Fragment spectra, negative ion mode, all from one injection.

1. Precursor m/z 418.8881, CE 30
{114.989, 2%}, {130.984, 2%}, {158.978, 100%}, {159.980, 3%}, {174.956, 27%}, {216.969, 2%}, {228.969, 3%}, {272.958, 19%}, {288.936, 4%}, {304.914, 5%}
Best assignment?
Likely inorganic or metal-containing ion. (p = 0.80). Retention time: 30 s.

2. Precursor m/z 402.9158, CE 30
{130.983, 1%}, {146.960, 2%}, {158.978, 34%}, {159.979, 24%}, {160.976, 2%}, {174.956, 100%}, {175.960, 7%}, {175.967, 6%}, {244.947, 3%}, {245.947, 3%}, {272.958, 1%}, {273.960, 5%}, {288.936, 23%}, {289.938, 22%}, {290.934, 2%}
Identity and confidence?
Likely inorganic or metal-containing ion. (p = 0.80). Retention time: 31 s.

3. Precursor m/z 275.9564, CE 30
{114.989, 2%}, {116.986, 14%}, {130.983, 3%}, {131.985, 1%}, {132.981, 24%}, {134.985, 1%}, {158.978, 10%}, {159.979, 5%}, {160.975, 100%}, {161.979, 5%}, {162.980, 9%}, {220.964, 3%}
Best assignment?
Likely inorganic or metal-containing ion. (p = 0.80). Retention time: 32 s.

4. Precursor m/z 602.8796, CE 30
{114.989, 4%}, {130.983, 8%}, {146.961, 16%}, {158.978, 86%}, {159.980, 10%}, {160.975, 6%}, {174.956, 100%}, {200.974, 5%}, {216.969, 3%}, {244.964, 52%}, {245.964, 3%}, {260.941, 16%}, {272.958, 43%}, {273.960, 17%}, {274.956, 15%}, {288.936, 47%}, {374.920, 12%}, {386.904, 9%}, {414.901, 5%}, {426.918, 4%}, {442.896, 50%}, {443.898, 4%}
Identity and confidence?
Likely inorganic or metal-containing ion. (p = 0.80). Retention time: 32 s.

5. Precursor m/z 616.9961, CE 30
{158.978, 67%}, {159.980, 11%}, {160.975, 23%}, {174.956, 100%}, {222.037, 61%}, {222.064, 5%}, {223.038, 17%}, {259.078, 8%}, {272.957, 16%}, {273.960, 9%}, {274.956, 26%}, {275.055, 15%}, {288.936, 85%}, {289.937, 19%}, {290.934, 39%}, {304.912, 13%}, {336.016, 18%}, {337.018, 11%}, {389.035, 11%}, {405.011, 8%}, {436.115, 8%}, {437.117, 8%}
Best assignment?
Likely inorganic or metal-containing ion. (p = 0.80). Retention time: 33 s.

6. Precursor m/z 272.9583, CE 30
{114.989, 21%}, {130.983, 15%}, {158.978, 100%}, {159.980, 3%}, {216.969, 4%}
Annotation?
Likely inorganic or metal-containing ion. (p = 0.80). Retention time: 34 s.

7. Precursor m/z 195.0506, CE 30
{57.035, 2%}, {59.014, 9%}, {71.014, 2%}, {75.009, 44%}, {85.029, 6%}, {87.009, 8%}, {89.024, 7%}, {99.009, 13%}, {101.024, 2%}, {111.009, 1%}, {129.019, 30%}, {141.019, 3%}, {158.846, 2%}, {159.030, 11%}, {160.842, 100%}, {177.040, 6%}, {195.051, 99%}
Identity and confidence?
Tentatively Gluconic acid, O=C(O)C(O)C(O)C(O)C(O)CO or a related isomer (C6H12O7, [M-H]-). Retention time: 38 s.

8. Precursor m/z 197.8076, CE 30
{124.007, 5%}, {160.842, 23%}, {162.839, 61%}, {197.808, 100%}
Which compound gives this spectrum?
Likely inorganic or metal-containing ion. A better scan would help confirm this. (p = 0.78). Retention time: 38 s.

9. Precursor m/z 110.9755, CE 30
{41.998, 1%}, {79.957, 2%}, {80.965, 1%} "HO3S- (loss of CH2O)", {95.952, 1%}, {110.975, 100%} "CH3O4S- precursor"
Identity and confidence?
Tentatively Methyl bisulfate, COS(=O)(=O)O (CH4O4S, [M-H]-). Class: Organic sulfuric acids and derivatives. (p = 0.58). Retention time: 41 s.
Candidates for CH4O4S [M-H]-, with the chance of each: 0.58 Methyl bisulfate, COS(=O)(=O)O; 0.22 Hydroxymethanesulfonic acid, O=S(=O)(O)CO; 0.20 not listed

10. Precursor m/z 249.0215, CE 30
{80.965, 4%}, {87.009, 3%}, {100.040, 2%}, {101.024, 2%}, {110.976, 1%}, {112.040, 8%}, {114.019, 2%}, {116.072, 5%}, {123.057, 1%}, {124.007, 100%} "C2H6NO3S-", {167.021, 12%}, {185.980, 2%}, {196.012, 1%}, {203.992, 2%}, {205.065, 2%}, {213.904, 3%}, {215.067, 2%}
Which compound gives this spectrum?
Best ion formula, uncertain: C4H13N2O6S2-. (p = 0.89). Retention time: 41 s.

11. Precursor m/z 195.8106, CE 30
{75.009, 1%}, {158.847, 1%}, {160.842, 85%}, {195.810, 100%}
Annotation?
Likely inorganic or metal-containing ion. A better scan would help confirm this. (p = 0.72). Retention time: 42 s.

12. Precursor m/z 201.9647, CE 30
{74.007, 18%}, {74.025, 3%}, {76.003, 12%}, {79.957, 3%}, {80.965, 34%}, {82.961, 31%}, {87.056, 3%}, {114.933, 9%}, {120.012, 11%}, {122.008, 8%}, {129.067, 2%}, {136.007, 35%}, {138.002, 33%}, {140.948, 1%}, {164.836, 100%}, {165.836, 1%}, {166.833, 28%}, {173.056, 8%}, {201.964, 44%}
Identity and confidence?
Best ion formula, uncertain: C3H5FNO4S2-. The spectrum may be mixed. Retention time: 43 s.

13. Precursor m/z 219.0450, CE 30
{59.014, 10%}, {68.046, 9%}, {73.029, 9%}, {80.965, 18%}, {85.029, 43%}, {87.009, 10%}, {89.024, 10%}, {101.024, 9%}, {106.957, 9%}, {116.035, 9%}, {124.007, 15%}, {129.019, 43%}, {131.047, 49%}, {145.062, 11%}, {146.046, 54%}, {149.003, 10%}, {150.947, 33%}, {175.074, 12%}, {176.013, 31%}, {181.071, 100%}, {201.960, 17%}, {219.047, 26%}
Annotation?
Unknown. Retention time: 43 s.

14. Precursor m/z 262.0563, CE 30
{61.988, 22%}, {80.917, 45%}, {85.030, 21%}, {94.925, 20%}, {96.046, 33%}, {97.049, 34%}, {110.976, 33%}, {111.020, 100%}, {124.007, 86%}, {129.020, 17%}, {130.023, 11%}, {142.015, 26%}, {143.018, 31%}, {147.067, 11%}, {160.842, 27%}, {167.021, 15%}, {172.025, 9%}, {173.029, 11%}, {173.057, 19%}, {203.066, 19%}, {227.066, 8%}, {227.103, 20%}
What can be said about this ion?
The ion is C9H12NO8-. A better scan would help confirm this. Much of the strong signal is not assigned to this ion. Retention time: 43 s.

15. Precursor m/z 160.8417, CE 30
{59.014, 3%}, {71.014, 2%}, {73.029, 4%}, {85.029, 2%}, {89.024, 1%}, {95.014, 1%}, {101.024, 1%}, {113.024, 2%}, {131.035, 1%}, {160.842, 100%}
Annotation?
Unknown. Retention time: 43 s.

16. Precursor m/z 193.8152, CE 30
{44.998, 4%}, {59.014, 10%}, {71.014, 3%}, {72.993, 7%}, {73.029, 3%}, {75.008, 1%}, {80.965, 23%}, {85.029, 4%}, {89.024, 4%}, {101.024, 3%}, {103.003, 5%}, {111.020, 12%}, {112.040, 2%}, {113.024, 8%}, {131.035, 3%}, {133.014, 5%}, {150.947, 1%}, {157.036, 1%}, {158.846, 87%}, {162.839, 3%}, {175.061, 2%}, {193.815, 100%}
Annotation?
Not annotated. Retention time: 44 s.

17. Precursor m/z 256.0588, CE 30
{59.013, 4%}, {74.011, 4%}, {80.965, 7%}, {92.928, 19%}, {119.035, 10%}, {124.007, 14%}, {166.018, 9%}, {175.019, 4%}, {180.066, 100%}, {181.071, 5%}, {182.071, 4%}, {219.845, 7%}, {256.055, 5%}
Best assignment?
The ion is C8H15ClNO6-. A better scan would help confirm this. Retention time: 44 s.

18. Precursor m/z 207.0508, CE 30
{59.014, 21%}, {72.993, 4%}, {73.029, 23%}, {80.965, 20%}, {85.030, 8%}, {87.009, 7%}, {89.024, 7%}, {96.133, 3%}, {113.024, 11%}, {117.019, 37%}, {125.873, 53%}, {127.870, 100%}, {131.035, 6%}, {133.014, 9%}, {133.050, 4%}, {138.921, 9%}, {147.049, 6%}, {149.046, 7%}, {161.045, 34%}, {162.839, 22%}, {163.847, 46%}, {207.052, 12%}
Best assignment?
Best ion formula, uncertain: C7H11O7-. Much of the strong signal is not assigned to this ion. Retention time: 44 s.

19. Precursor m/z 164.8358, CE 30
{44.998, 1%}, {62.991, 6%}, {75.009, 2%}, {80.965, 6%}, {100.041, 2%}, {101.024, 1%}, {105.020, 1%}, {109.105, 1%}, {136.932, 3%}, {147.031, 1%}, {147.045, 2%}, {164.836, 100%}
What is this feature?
Unassigned. Retention time: 44 s.

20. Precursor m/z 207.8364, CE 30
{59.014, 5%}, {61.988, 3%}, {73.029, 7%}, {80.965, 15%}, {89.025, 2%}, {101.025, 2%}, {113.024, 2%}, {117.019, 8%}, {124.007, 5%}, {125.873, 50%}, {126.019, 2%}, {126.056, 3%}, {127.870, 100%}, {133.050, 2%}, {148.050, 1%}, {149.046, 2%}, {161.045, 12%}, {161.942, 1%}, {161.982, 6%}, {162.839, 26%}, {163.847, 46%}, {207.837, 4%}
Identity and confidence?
Likely inorganic or metal-containing ion. (p = 0.80). Retention time: 45 s.

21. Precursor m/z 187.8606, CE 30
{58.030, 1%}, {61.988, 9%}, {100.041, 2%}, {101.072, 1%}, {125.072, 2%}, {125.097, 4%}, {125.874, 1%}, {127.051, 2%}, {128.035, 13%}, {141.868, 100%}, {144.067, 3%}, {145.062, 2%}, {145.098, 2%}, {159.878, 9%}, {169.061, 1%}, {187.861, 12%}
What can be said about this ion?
Likely inorganic or metal-containing ion. (p = 0.80). Retention time: 46 s.

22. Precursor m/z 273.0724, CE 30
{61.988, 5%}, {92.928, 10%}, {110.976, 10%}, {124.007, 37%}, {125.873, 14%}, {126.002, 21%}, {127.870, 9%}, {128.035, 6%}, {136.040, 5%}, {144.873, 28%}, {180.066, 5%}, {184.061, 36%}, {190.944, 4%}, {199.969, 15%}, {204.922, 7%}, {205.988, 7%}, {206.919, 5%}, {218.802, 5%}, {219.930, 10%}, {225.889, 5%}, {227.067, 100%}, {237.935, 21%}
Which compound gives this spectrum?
The ion is C10H13N2O7-. Retention time: 46 s.

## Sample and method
Sample origin: Mus musculus
Instrument: Thermo Orbitrap Exploris 120
Preparation in this study: Ileal contents extracted with 80% methanol-water by vortex and ultrasonication at low temperature; ACQUITY UPLC HSS T3 column; Thermo Orbitrap Exploris 120, DDA, positive and negative HESI modes; QC injected periodically.
Sample: material: ileal contents; time: 8 weeks; strain: C57BL/6J; extract: 80% methanol-water; dose: 0 mg/kg; treatment: saline control (gavage)
Title: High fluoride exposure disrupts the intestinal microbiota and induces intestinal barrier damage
